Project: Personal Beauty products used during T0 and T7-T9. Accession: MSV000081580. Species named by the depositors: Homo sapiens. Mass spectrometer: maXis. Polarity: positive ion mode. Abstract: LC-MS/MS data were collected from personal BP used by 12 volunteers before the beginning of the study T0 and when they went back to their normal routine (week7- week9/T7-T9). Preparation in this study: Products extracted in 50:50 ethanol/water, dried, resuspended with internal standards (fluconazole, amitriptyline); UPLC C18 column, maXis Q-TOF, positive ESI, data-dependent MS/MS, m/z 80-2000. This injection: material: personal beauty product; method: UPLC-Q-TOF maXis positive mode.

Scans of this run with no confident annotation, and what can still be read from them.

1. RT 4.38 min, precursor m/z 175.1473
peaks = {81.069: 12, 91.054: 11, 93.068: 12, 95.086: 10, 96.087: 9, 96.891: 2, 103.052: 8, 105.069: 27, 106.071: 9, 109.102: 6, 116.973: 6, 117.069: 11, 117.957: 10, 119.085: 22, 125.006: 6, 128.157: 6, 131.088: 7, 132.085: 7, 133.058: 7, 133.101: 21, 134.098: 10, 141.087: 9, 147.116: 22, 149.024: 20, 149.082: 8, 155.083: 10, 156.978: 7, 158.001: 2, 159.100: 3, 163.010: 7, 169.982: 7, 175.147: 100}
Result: Tentative composition C13H19+.

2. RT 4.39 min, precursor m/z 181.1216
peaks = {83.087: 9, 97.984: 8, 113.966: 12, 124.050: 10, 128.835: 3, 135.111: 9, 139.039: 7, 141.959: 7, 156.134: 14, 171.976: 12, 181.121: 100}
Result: Composition C11H17O2+; not identified further. A better scan would help confirm this.

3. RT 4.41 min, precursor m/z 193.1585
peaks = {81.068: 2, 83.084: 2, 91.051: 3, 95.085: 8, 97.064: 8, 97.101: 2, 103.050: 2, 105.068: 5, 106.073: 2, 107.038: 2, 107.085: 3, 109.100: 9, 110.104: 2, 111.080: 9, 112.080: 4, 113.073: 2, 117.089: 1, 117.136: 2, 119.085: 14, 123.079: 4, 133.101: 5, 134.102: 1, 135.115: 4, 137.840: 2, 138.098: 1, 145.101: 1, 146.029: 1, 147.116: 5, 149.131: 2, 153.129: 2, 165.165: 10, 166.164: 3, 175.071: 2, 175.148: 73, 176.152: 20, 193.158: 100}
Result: C13H21O+; most likely C13H20O as [M+H]+. No structure assigned.
Candidates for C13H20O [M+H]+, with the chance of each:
- 5,5,8a-trimethyl-3,6,7,8-tetrahydro-2H-naphthalen-1-one, CC1(C)CCCC2(C)C(=O)CCC=C12, p=6%
- CC1(C)CCCC2=CCC(C=O)CC21, p=5%
- something else, p=89%
Fragment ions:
- 95.085: C7H11+ (C6H10O lost)
- 97.064: C6H9O+ (C7H12 lost)
- 105.068: C8H9+ (C5H12O lost)
- 109.100: C8H13+ (C5H8O lost)
- 111.080: C7H11O+ (C6H10 lost)
- 119.085: C9H11+ (C4H10O lost)
- 133.101: C10H13+ (C3H8O lost)
- 147.116: C11H15+ (C2H6O lost)
- 175.148: C13H19+ (H2O lost)
- 193.158: precursor

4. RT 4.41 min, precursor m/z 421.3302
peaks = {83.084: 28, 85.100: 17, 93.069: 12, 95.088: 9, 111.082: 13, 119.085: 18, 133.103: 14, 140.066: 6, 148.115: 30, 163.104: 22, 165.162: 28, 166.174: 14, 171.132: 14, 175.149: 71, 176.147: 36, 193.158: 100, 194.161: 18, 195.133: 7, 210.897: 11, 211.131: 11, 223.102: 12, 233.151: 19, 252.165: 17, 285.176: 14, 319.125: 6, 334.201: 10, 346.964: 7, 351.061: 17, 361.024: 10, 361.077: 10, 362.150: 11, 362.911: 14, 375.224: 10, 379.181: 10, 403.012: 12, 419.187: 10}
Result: Tentative composition C26H45O4+. A better scan would help confirm this. Some main peaks are unassigned, so the spectrum may be mixed.

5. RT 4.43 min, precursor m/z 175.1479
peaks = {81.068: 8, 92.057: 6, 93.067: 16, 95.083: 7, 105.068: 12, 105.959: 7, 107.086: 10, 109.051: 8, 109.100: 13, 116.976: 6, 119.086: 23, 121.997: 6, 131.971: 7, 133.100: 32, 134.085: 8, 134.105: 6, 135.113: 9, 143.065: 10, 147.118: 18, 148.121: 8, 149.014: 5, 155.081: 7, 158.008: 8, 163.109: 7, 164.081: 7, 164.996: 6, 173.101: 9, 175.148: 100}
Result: Composition C13H19+; not identified further.

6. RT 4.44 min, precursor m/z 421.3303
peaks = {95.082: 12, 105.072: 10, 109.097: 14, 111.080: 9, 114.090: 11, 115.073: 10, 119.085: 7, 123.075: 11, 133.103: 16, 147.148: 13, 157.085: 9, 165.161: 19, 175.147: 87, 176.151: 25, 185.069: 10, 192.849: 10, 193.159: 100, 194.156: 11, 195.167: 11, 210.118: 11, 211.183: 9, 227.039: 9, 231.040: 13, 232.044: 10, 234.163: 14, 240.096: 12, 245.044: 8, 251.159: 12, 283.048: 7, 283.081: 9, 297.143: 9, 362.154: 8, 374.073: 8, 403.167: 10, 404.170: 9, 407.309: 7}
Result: Tentative composition C26H45O4+. Some main peaks are unassigned, so the spectrum may be mixed.

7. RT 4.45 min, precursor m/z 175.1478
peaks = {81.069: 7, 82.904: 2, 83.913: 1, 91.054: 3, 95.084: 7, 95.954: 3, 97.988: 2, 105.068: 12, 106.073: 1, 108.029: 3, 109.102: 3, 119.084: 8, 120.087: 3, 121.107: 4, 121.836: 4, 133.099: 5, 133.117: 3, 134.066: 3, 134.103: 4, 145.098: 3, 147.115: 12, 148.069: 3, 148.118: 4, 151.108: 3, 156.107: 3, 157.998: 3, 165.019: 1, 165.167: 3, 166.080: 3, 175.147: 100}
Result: Composition C13H19+; not identified further.

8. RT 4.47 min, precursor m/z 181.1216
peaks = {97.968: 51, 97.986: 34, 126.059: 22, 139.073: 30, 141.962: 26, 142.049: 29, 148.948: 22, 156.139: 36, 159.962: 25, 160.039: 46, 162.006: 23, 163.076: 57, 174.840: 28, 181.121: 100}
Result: Composition C11H17O2+; not identified further. A better scan would help confirm this. Some main peaks are unassigned, so the spectrum may be mixed.
